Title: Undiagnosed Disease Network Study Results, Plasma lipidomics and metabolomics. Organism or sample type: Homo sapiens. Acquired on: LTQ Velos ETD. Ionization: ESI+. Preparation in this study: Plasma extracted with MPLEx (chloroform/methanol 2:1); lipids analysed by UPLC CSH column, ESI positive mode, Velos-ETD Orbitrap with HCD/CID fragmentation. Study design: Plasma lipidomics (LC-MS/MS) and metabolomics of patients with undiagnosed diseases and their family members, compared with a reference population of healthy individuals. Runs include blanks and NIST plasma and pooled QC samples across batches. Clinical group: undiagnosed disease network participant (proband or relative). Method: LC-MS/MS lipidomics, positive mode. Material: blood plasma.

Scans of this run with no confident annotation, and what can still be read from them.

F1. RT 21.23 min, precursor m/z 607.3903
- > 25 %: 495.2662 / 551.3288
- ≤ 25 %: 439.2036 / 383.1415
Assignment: C38H56O4P+; most likely C38H55O4P as [M+H]+. No structure assigned. Class: Organic phosphoric acids and derivatives. Confidence 0.88.
Structure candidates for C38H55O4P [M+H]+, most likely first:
  16% CC(C)(C)c1ccc(OP(=O)(Oc2ccc(C(C)(C)C)cc2C(C)(C)C)Oc2ccc(C(C)(C)C)cc2C(C)(C)C)cc1 (in silico)
  4% (2-tert-butylphenyl) bis(2,4-ditert-butylphenyl) phosphate, CC(C)(C)c1ccc(OP(=O)(Oc2ccccc2C(C)(C)C)Oc2ccc(C(C)(C)C)cc2C(C)(C)C)c(C(C)(C)C)c1
  80% none of these
Peak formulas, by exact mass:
  551.3288 = C34H48O4P+ loss of C4H8
  495.2662 = C30H40O4P+ loss of C8H16
  439.2036 = C26H32O4P+ loss of C12H24

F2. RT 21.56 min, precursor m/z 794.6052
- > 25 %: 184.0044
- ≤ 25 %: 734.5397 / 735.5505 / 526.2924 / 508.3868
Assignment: Tentatively the lipid PC O-36:2 (C44H86NO7P, [M+Na]+). This scan alone may not settle the call. Confidence 0.51.

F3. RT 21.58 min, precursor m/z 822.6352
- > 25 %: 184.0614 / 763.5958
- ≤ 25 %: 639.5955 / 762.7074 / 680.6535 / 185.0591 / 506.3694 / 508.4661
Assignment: Tentative composition C48H89NO7P+. This scan alone may not settle the call.

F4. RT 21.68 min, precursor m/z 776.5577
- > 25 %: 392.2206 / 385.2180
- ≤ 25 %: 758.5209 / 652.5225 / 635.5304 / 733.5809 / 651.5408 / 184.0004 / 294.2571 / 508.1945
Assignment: Ion formula C45H79NO7P+; adduct and structure open. Class: Glycerophospholipids. This scan alone may not settle the call. Confidence 0.96.

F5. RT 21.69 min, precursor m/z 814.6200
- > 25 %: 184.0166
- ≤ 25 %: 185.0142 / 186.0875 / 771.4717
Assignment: Tentatively the lipid PC 38:3 (C46H86NO8P, [M+H]+). The selected precursor is its M+2 isotope peak. Confidence 0.51.

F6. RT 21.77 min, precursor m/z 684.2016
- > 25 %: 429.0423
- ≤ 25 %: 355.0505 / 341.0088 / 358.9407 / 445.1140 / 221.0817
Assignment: Reads as siloxane background ion. This scan alone may not settle the call. Confidence 0.93.

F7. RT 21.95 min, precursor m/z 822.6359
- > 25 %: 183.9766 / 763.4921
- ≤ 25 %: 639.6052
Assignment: Tentative composition C48H89NO7P+. This scan alone may not settle the call. Confidence 0.89.
Peak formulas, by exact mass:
  639.6052 = C44H79O2+ loss of C4H10NO5P

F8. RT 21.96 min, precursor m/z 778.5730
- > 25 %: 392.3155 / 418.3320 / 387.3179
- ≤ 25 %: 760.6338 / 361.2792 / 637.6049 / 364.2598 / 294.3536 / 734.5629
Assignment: Tentative composition C45H81NO7P+. This scan alone may not settle the call. Confidence 0.79.
Peak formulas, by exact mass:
  418.3320 = C26H44NO3+
  392.3155 = C24H42NO3+

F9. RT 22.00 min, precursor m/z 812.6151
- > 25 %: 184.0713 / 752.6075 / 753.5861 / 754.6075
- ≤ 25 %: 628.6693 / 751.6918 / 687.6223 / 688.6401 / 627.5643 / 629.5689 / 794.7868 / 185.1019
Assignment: Ion formula C46H87NO8P+; adduct and structure open. This scan alone may not settle the call.

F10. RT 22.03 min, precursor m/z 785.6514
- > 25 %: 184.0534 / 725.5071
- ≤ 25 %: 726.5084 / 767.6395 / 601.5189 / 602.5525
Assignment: Tentative composition C45H90N2O6P+.

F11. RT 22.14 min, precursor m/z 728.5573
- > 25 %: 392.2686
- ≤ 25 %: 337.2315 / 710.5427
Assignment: Ion formula C41H79NO7P+; adduct and structure open. Class: Glycerophospholipids. This scan alone may not settle the call. Confidence 0.94.

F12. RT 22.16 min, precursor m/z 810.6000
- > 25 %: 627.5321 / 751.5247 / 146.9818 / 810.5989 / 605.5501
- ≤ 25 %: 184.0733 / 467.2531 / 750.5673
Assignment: Tentative composition C44H86NNaO8P+. This scan alone may not settle the call. Confidence 0.75.
Peak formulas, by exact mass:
  810.5989 = precursor
  751.5247 = C41H77NaO8P+ loss of C3H9N
  605.5501 = C39H73O4+
  467.2531 = C23H41NaO6P+
  146.9818 = C2H5NaO4P+

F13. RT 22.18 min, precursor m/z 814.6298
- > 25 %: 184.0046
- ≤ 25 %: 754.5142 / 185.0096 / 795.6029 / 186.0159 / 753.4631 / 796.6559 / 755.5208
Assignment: Tentative composition C46H89NO8P+. This scan alone may not settle the call.

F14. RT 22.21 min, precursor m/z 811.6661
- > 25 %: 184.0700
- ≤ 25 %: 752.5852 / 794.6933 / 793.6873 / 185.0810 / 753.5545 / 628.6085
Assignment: Ion formula C47H92N2O6P+; adduct and structure open. This scan alone may not settle the call.

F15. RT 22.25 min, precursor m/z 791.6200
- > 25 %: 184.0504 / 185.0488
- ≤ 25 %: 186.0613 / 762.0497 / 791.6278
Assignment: Tentative composition C47H84NO8+. The selected precursor is its M+1 isotope peak.
